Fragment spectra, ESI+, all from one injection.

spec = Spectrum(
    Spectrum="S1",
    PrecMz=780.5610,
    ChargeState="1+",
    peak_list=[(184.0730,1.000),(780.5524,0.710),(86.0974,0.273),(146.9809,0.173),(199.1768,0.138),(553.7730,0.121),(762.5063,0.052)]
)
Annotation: Likely formula C44H78NO8P ([M+H]+, ion C44H79NO8P+). A better scan would help confirm this. Eluted at 13.5 min.
Peak formulas, by exact mass: 86.0974 C5H12N+ | 184.0730 C5H15NO4P+ | 780.5524 C44H79NO8P+ precursor

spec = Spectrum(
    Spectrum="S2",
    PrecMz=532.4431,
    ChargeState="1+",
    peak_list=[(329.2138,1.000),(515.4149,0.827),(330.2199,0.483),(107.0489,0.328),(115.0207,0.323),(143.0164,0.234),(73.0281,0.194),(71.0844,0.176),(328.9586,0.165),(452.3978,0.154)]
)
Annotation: Formula candidates: C30H62NO4S+, score 0.54. Under C30H62NO4S+: main product ions: 515.4149 C30H59O4S+, 143.0164 C6H7O2S+, 115.0207 C5H7OS+, 107.0489 C7H7O+, 73.0281 C3H5O2+, 71.0844 C5H11+. Eluted at 9.9 min.

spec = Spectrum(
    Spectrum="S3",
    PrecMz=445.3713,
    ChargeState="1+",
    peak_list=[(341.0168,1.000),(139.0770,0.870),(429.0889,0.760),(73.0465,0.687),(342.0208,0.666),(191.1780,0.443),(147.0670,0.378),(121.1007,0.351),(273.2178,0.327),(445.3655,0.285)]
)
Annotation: Ion formula C29H49O3+; adduct and structure open. A better scan would help confirm this. Eluted at 8.2 min.

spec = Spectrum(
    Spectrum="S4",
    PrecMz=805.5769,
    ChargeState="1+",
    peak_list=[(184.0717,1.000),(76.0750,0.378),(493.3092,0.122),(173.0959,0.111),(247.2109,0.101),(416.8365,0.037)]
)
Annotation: Likely formula C42H78NO10P ([M+NH4]+, ion C42H82N2O10P+). Eluted at 10.9 min.
Peak formulas, by exact mass: 76.0750 C3H10NO+ | 173.0959 C12H13O+ | 184.0717 C9H12O4+•

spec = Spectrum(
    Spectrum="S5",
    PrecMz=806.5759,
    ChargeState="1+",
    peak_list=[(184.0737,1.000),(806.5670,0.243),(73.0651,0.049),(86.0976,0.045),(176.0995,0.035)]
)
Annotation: Ion formula C46H81NO8P+; adduct and structure open. Eluted at 10.2 min.
Peak formulas, by exact mass: 73.0651 C4H9O+ | 184.0737 C5H15NO4P+ | 806.5670 C46H81NO8P+ precursor

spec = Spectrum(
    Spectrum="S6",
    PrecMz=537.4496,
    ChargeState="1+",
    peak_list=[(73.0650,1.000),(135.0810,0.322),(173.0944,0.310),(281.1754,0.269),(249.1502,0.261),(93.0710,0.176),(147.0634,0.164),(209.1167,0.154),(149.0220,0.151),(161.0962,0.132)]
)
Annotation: By mass alone: 135.0810 C9H11O+, 73.0650 C4H9O+. Eluted at 8.5 min.

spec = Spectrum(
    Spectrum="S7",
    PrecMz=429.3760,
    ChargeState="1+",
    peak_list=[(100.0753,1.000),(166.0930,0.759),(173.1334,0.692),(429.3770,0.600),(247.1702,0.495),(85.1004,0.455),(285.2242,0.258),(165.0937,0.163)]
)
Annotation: By mass alone: 173.1334 C13H17+, 85.1004 C6H13+. Eluted at 9.0 min.

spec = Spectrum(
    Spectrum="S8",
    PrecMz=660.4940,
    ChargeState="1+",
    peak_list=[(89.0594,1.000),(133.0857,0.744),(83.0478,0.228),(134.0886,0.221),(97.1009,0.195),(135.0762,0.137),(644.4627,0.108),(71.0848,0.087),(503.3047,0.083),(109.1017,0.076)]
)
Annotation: Tentatively CCCCCCCCCCOCCOCCOCCOCCOCCOCCOCCOCCOCCOCCOCCO or a related isomer (C32H66O12, [M+NH4]+). Likely class: Organooxygen compounds. Eluted at 12.2 min.
Structure candidates for C32H66O12 [M+NH4]+, most likely first: CCCCCCCCCCOCCOCCOCCOCCOCCOCCOCCOCCOCCOCCOCCO 27% | not listed 73%
Peak formulas, by exact mass: 71.0848 C5H11+ | 89.0594 C4H9O2+ | 97.1009 C7H13+ | 109.1017 C8H13+ | 133.0857 C6H13O3+ | 503.3047 C22H47O12+ (C10H23N lost)

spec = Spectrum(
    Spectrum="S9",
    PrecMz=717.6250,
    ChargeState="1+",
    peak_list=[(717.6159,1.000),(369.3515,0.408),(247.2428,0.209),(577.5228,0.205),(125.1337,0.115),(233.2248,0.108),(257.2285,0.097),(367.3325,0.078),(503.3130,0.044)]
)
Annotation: Likely formula C49H80O3 ([M+H]+, ion C49H81O3+). A better scan would help confirm this. Eluted at 7.7 min.
Structure candidates for C49H80O3 [M+H]+, most likely first: CCCC=Cc1oc(CCCCCCCCCCC(=O)OC2CCC3(C)C(=CCC4C3CCC3(C)C(C(C)CCCC(C)C)CCC43)C2)c(C)c1C 22% | CCCCCc1oc(C=CCCCCCCCCC(=O)OC2CCC3(C)C(=CCC4C3CCC3(C)C(C(C)CCCC(C)C)CCC43)C2)c(C)c1C 19% | not listed 59%
Peak formulas, by exact mass: 233.2248 C17H29+ | 247.2428 C18H31+ | 369.3515 C27H45+ | 717.6159 C49H81O3+ precursor

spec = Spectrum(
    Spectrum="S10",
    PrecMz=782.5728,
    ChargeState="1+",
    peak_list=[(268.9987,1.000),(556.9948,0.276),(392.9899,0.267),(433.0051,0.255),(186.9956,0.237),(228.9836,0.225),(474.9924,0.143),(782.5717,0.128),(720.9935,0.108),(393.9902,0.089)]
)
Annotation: Best ion formula, uncertain: C42H82NNaO8P+. This spectrum alone may not be enough to confirm it. Eluted at 13.8 min.

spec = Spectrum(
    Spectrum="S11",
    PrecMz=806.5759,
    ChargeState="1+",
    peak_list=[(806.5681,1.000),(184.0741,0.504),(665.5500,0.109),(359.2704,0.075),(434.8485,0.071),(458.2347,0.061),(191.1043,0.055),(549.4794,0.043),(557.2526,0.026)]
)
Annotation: Best ion formula, uncertain: C46H81NO8P+. Eluted at 10.2 min.
Peak formulas, by exact mass: 184.0741 C5H15NO4P+ | 359.2704 C20H40O3P+ | 665.5500 C44H73O4+ (C2H8NO4P lost) | 806.5681 C46H81NO8P+ precursor

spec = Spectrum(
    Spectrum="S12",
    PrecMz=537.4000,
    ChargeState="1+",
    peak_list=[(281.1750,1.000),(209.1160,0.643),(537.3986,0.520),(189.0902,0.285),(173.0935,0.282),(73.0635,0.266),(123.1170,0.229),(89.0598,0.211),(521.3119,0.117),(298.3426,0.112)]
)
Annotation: By mass alone: 123.1170 C9H15+, 89.0598 C4H9O2+. Possible markers: 89.0598 (polyethylene glycol unit). Eluted at 8.7 min.

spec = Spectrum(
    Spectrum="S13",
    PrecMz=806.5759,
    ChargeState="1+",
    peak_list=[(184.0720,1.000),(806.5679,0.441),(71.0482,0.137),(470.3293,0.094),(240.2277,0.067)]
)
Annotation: Likely formula C46H80NO8P ([M+H]+, ion C46H81NO8P+). Eluted at 12.8 min.
Peak formulas, by exact mass: 71.0482 C4H7O+ | 184.0720 C5H15NO4P+ | 806.5679 C46H81NO8P+ precursor

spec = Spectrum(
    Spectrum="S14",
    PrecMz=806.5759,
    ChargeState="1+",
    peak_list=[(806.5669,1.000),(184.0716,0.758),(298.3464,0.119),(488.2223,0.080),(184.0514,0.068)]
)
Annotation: Likely formula C46H80NO8P ([M+H]+, ion C46H81NO8P+). Eluted at 12.3 min.
Peak formulas, by exact mass: 184.0716 C9H12O4+• | 298.3464 C20H44N+ | 806.5669 C46H81NO8P+ precursor

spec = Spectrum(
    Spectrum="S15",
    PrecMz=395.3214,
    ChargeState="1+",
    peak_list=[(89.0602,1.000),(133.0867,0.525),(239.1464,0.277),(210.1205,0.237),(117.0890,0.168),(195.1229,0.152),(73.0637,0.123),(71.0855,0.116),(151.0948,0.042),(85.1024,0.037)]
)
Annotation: By mass alone: 133.0867 C6H13O3+, 89.0602 C4H9O2+, 71.0855 C5H11+. Possible markers: 133.0867 (polyethylene glycol unit), 89.0602 (polyethylene glycol unit). Eluted at 13.1 min.

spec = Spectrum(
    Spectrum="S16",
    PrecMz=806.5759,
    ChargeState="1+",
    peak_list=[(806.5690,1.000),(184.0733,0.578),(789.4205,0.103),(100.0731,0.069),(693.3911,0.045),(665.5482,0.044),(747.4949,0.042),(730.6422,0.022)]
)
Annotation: Likely formula C46H80NO8P ([M+H]+, ion C46H81NO8P+). Likely class: Glycerophospholipids. Eluted at 10.7 min.
Peak formulas, by exact mass: 184.0733 C5H15NO4P+ | 747.4949 C43H72O8P+ (C3H9N lost) | 806.5690 C46H81NO8P+ precursor

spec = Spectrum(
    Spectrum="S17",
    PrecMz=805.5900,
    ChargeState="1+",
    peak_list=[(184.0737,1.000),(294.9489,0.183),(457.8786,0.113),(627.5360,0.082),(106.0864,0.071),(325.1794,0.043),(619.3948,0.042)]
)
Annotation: Tentatively the lipid SM 41:7;O3 (C46H81N2O7P, [M+H]+). Eluted at 13.4 min.
Peak formulas, by exact mass: 106.0864 C4H12NO2+ | 184.0737 C5H15NO4P+ | 325.1794 C21H25O3+

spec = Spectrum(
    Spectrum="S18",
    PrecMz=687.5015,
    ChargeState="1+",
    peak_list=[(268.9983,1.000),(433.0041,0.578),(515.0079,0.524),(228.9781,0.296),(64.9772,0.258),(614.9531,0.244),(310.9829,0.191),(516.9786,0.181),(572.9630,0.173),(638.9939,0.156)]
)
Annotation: Best ion formula, uncertain: C38H72O8P+. Much of the strong signal is not assigned to this ion. Eluted at 13.9 min.

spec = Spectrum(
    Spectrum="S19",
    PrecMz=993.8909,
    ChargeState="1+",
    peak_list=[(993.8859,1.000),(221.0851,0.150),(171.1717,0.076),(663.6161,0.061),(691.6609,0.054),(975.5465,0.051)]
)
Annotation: Best ion formula, uncertain: C65H117O6+. Eluted at 8.4 min.

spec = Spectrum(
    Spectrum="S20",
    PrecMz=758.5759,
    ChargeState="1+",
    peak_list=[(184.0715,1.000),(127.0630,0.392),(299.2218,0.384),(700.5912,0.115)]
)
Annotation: Best ion formula, uncertain: C42H81NO8P+. A better scan would help confirm this. Eluted at 11.4 min.

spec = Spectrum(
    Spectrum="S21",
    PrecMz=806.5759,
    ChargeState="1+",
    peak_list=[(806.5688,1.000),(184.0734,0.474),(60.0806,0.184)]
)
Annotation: Likely formula C46H80NO8P ([M+H]+, ion C46H81NO8P+). A better scan would help confirm this. Eluted at 12.6 min.
Peak formulas, by exact mass: 60.0806 C3H10N+ | 184.0734 C5H15NO4P+ | 806.5688 C46H81NO8P+ precursor

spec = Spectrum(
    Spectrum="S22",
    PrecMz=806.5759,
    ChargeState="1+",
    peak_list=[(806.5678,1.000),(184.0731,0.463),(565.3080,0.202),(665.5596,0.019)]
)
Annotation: Likely formula C46H80NO8P ([M+H]+, ion C46H81NO8P+). Eluted at 8.2 min.
Peak formulas, by exact mass: 184.0731 C5H15NO4P+ | 665.5596 C41H78O4P+ (C5H3NO4 lost) | 806.5678 C46H81NO8P+ precursor

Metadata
MS platform: 6560 Q-TOF LC/MS
Study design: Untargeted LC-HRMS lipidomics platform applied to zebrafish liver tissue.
This injection: run type: pooled QC
Study: Lipidomics of zebrafish liver tissues
